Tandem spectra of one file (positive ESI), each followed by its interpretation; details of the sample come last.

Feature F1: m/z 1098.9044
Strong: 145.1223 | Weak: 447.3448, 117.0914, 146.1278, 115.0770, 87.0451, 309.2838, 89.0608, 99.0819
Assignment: Low-mass fragments fit 145.1223 C8H17O2+, 117.0914 C6H13O2+. No confident formula. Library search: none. tR 6.4 min.

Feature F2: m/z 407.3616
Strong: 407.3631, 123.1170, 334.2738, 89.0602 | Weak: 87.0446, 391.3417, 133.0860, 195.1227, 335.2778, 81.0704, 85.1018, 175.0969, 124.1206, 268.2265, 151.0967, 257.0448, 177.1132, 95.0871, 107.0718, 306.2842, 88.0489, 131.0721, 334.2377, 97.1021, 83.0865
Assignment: Low-mass fragments fit 151.0967 C6H15O4+, 123.1170 C9H15+, 89.0602 C4H9O2+, 87.0446 C4H7O2+, 85.1018 C6H13+, 81.0704 C6H9+. Possible markers: 89.0602 (polyethylene glycol unit). No confident formula. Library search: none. tR 6.1 min.

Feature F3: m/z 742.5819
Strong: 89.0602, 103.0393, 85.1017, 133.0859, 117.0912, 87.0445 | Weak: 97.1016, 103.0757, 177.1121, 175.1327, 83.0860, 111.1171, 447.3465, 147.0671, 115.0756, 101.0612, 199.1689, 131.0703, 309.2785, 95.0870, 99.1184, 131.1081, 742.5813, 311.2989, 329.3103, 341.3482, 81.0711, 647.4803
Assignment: Candidate ion formulas, none certain: C42H80NO9+ 0.82. Top candidate: [M+H]+ of C42H79NO9. Under C42H80NO9+: main product ions: 309.2785 C20H37O2+, 199.1689 C12H23O2+, 175.1327 C9H19O3+, 131.0703 C6H11O3+, 117.0912 C6H13O2+, 115.0756 C6H11O2+, 111.1171 C8H15+, 103.0757 C5H11O2+, 103.0393 C4H7O3+, 97.1016 C7H13+, 87.0445 C4H7O2+, 85.1017 C6H13+, 83.0860 C6H11+. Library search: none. tR 6.2 min.

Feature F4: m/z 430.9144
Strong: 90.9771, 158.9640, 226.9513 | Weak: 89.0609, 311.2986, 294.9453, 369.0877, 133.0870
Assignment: Probably not a sample metabolite as such: salt cluster ion, C6H6O12Na7+. tR 7.5 min.

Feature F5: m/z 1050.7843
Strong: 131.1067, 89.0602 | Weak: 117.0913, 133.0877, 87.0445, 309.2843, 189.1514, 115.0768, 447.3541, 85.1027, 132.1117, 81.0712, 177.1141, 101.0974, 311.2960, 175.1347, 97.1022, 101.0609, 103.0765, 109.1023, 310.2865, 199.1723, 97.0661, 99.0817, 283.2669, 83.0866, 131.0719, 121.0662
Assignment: Low-mass fragments fit 131.1067 C7H15O2+, 117.0913 C6H13O2+, 89.0602 C4H9O2+, 87.0445 C4H7O2+. Possible markers: 89.0602 (polyethylene glycol unit). No confident formula. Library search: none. tR 6.1 min.

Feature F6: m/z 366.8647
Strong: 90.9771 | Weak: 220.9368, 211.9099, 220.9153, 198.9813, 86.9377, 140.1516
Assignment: Reads as inorganic or metal-containing ion. tR 8.2 min.

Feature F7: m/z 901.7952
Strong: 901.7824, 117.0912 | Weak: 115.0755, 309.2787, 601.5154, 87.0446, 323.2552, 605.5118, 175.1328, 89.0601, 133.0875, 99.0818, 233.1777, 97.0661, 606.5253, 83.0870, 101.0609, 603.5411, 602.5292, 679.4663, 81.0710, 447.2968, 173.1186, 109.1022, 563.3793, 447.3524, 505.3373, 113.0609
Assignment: Low-mass fragments fit 117.0912 C6H13O2+, 115.0755 C6H11O2+, 89.0601 C4H9O2+, 87.0446 C4H7O2+. Possible markers: 89.0601 (polyethylene glycol unit). No confident formula. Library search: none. tR 6.9 min.

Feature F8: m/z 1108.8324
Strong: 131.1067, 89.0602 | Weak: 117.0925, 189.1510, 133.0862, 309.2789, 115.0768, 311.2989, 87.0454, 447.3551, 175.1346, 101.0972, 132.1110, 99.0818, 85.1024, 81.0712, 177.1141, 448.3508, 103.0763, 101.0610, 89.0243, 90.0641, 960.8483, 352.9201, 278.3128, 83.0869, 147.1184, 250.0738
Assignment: Low-mass fragments fit 131.1067 C7H15O2+, 89.0602 C4H9O2+. Possible markers: 89.0602 (polyethylene glycol unit). No confident formula. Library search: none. tR 6.2 min.

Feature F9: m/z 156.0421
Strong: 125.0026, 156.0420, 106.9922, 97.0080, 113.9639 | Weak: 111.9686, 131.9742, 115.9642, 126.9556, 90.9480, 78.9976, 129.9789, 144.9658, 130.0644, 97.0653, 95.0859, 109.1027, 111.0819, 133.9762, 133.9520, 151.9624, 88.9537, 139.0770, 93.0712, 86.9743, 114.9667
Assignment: No confident formula. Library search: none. tR 8.4 min.

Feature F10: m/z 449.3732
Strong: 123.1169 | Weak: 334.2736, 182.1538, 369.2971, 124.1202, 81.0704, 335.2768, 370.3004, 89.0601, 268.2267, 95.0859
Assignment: Tentatively CCCCCCCCCCCCC1CC(=O)N(C2CC(C)(C)N(C(C)=O)C(C)(C)C2)C1=O or a related isomer (C27H48N2O3, [M+H]+). Likely class: Pyrrolidines. tR 6.0 min.
Possible structures for C27H48N2O3 [M+H]+ (probability): CCCCCCCCCCCCC1CC(=O)N(C2CC(C)(C)N(C(C)=O)C(C)(C)C2)C1=O, p=0.52; CCCCCCCCCCCCC1CC(=O)N(C2CCC(C)(C)N(C(C)=O)C2(C)C)C1=O, p=0.06; CCCCCCCCCC(CC)c1cc(O)n(C2CC(C)(C)N(C(C)=O)C(C)(C)C2)c1O, p=0.03; something else, p=0.39
Fragment ions: 81.0704 = C6H9+; 123.1169 = C9H15+; 182.1538 = C11H20NO+; 334.2736 = C21H36NO2+

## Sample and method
Listed for the study as a whole: Homo sapiens, environmental samples
MS platform: Orbitrap (Q-Exactive)
Preparation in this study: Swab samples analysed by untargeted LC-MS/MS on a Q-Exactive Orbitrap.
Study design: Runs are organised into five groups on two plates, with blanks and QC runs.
This injection: material: swab
Repository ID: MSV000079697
